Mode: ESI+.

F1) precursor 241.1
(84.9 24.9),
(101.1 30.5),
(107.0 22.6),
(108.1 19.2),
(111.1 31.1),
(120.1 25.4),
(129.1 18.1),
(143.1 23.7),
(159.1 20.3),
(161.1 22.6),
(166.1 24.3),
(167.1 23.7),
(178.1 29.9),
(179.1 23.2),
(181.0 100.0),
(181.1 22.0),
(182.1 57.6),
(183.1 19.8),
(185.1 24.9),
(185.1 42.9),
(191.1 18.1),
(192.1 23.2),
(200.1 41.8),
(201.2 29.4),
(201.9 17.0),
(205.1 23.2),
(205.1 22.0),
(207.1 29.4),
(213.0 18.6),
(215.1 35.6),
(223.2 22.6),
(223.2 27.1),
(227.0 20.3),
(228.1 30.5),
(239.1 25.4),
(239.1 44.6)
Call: Best ion formula, uncertain: C9H14NaO6+. A better scan would help confirm this. RT 184 s.

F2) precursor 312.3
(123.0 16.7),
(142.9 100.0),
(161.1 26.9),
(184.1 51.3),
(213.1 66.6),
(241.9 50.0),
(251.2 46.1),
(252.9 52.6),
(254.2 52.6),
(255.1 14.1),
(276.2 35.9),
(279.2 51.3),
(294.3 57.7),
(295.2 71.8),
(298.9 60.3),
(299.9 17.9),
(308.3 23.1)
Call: Best ion formula, uncertain: C19H38NO2+. A better scan would help confirm this. RT 320 s.

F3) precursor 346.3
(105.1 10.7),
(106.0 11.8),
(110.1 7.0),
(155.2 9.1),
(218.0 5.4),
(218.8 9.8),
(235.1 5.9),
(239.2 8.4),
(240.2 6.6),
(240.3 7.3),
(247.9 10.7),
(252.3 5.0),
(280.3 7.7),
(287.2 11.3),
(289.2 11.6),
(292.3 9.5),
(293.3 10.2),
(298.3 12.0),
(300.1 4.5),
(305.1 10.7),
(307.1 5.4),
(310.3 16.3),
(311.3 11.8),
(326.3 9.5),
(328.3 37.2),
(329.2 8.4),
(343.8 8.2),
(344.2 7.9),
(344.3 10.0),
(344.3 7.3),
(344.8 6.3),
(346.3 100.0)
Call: Best ion formula, uncertain: C20H44NO3+. Another ion of the same compound would help confirm this. RT 361 s.

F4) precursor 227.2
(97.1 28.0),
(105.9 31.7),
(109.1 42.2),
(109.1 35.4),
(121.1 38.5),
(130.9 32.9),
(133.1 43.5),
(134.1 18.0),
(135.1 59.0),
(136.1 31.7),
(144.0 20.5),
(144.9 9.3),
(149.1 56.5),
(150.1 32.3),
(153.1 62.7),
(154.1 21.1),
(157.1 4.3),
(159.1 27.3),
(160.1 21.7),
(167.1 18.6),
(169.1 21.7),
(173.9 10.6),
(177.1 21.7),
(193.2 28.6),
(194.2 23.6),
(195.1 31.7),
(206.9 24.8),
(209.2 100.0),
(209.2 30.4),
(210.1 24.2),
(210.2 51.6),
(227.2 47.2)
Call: Best ion formula, uncertain: C13H23O3+. A better scan would help confirm this. RT 323 s.

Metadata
Organism: Homo sapiens
Instrument: maXis
Study design: Skin swab samples were collected from 17 facial spots of one volunteer every day for 10 days to map the skin surface chemistry over time. Beauty products used by the subject were also analysed to relate skin molecules to product exposure.
Preparation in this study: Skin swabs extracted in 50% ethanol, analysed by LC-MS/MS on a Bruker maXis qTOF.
Material: facial skin swab
Time: day 1
Dataset: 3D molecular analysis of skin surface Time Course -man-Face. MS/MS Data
